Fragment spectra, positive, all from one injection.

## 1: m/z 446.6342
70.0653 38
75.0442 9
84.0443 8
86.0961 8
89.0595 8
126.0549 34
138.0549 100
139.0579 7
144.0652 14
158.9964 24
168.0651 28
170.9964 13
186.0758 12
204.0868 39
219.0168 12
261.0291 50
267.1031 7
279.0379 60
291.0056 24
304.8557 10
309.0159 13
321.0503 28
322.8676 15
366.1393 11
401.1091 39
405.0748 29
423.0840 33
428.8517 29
By mass alone: 144.0652 C6H10NO3+, 138.0549 C7H8NO2+, 126.0549 C6H8NO2+, 89.0595 C4H9O2+, 86.0961 C5H12N+, 84.0443 C4H6NO+, 75.0442 C3H7O2+, 70.0653 C4H8N+. Often a marker: 70.0653 (proline immonium); isomers are possible. Eluted at 101 s.

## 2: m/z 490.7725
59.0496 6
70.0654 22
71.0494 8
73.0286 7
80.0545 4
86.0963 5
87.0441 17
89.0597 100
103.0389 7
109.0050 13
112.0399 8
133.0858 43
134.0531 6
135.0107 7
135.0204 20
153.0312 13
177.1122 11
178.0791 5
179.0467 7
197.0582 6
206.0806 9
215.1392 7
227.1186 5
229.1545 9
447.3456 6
By mass alone: 112.0399 C5H6NO2+, 103.0389 C4H7O3+, 89.0597 C4H9O2+, 87.0441 C4H7O2+, 73.0286 C3H5O2+, 71.0494 C4H7O+, 70.0654 C4H8N+, 59.0496 C3H7O+. Often a marker: 89.0597 (polyethylene glycol unit), 70.0654 (proline immonium); isomers are possible. Eluted at 188 s.

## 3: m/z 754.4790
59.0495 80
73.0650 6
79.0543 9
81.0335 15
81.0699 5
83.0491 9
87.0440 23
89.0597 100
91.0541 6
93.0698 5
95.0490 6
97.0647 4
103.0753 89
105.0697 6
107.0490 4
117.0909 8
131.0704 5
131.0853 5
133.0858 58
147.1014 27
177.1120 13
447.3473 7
By mass alone: 147.1014 C7H15O3+, 131.0853 C10H11+, 117.0909 C6H13O2+, 105.0697 C8H9+, 103.0753 C5H11O2+, 95.0490 C6H7O+, 91.0541 C7H7+, 89.0597 C4H9O2+, 87.0440 C4H7O2+, 83.0491 C5H7O+, 81.0699 C6H9+, 81.0335 C5H5O+, 79.0543 C6H7+, 73.0650 C4H9O+, 59.0495 C3H7O+. Often a marker: 89.0597 (polyethylene glycol unit); isomers are possible. Eluted at 211 s.

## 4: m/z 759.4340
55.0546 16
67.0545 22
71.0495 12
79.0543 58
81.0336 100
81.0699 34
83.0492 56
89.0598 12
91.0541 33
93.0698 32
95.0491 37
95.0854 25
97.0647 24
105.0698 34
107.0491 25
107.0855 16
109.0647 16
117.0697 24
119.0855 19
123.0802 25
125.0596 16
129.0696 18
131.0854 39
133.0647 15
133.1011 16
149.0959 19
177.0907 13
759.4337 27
By mass alone: 149.0959 C10H13O+, 131.0854 C10H11+, 129.0696 C10H9+, 125.0596 C7H9O2+, 119.0855 C9H11+, 117.0697 C9H9+, 109.0647 C7H9O+, 107.0855 C8H11+, 107.0491 C7H7O+, 105.0698 C8H9+, 97.0647 C6H9O+, 95.0854 C7H11+, 95.0491 C6H7O+, 93.0698 C7H9+, 91.0541 C7H7+, 89.0598 C4H9O2+, 83.0492 C5H7O+, 81.0699 C6H9+, 81.0336 C5H5O+, 79.0543 C6H7+, 71.0495 C4H7O+, 67.0545 C5H7+, 55.0546 C4H7+. Often a marker: 91.0541 (benzyl or tropylium); isomers are possible. Ranked ion formulas (unconfirmed): C35H67O17+ (score 0.23, explains 100%). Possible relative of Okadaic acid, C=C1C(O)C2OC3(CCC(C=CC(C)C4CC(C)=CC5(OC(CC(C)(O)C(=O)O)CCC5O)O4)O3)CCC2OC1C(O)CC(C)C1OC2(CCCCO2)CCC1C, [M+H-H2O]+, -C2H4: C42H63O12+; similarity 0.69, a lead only. Eluted at 211 s.

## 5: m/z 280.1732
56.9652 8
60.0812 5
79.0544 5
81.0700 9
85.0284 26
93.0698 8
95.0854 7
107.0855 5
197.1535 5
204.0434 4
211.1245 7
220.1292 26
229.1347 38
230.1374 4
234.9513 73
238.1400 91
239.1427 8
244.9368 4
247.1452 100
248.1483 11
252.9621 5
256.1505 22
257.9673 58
By mass alone: 95.0854 C7H11+, 93.0698 C7H9+, 81.0700 C6H9+. Eluted at 269 s.

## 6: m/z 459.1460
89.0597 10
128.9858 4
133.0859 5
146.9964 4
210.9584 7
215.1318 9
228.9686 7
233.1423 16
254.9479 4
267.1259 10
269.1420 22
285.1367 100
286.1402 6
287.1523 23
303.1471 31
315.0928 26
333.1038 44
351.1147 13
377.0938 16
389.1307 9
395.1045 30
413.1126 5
By mass alone: 89.0597 C4H9O2+. Eluted at 290 s.

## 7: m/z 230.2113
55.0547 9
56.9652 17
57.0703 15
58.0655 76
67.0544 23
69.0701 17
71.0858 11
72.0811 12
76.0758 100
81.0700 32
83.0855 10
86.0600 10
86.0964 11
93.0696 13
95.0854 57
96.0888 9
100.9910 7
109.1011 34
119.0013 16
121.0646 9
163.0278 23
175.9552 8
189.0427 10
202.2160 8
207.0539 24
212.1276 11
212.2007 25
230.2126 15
C13H28NO2+; most likely C13H27NO2 as [M+H]+. No structure assigned. Confidence 0.82. Eluted at 301 s.
Assigned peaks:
  m/z 55.0547 C4H7+
  m/z 57.0703 C4H9+
  m/z 58.0655 C3H8N+
  m/z 67.0544 C5H7+
  m/z 69.0701 C5H9+
  m/z 71.0858 C5H11+
  m/z 72.0811 C4H10N+
  m/z 76.0758 C3H10NO+
  m/z 81.0700 C6H9+
  m/z 83.0855 C6H11+
  m/z 86.0600 C4H8NO+
  m/z 86.0964 C5H12N+
  m/z 93.0696 C7H9+
  m/z 95.0854 C7H11+
  m/z 109.1011 C8H13+
  m/z 202.2160 C12H28NO+ (loss of CO)
  m/z 212.2007 C13H26NO+ (loss of H2O)
  m/z 230.2126 C13H28NO2+ precursor
Possible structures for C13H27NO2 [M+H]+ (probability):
  N-(2-hydroxypropyl)decanamide, CCCCCCCCCC(=O)NCC(C)O 0.45
  N-(2-hydroxyethyl)-N-methyldecanamide, CCCCCCCCCC(=O)N(C)CCO 0.04
  not listed 0.51

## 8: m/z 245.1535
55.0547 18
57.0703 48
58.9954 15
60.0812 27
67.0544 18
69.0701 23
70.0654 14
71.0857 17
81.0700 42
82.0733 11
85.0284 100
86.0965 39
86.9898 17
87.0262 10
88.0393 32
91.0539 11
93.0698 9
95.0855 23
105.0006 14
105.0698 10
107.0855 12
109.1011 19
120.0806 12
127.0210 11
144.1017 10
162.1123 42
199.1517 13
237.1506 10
By mass alone: 109.1011 C8H13+, 107.0855 C8H11+, 105.0698 C8H9+, 95.0855 C7H11+, 93.0698 C7H9+, 91.0539 C7H7+, 86.0965 C5H12N+, 85.0284 C4H5O2+, 81.0700 C6H9+, 71.0857 C5H11+, 70.0654 C4H8N+, 69.0701 C5H9+, 67.0544 C5H7+, 60.0812 C3H10N+, 57.0703 C4H9+, 55.0547 C4H7+. Often a marker: 86.0965 (leucine or isoleucine immonium), 85.0284 (the acylcarnitine marker); isomers are possible. Eluted at 306 s.

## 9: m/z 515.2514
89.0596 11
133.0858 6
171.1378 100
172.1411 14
Tentative composition C22H43O11S+. Another ion of the same compound would help confirm this. Confidence 0.63. Eluted at 310 s.
Assigned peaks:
  m/z 89.0596 C4H9O2+
  m/z 171.1378 C10H19O2+

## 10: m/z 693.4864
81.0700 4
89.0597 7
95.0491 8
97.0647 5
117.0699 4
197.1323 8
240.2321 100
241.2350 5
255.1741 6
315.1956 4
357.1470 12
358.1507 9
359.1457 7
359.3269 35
By mass alone: 95.0491 C6H7O+, 89.0597 C4H9O2+. Eluted at 322 s.

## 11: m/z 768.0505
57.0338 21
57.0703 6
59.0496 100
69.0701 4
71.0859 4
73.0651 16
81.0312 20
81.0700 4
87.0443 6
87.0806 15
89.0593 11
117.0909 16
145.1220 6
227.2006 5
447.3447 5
By mass alone: 117.0909 C6H13O2+, 89.0593 C4H9O2+, 87.0806 C5H11O+, 87.0443 C4H7O2+, 73.0651 C4H9O+, 59.0496 C3H7O+, 57.0703 C4H9+, 57.0338 C3H5O+. Eluted at 565 s.

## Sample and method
Source: Homo sapiens
Instrument: Q Exactive
Study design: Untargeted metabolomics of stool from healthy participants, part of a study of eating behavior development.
Extract: ethanol-water (9:1)
Method: C18 RP-UHPLC, Q Exactive, positive mode
Clinical group: healthy
Material: stool
Project: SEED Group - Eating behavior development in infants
Keywords: Metabolomics
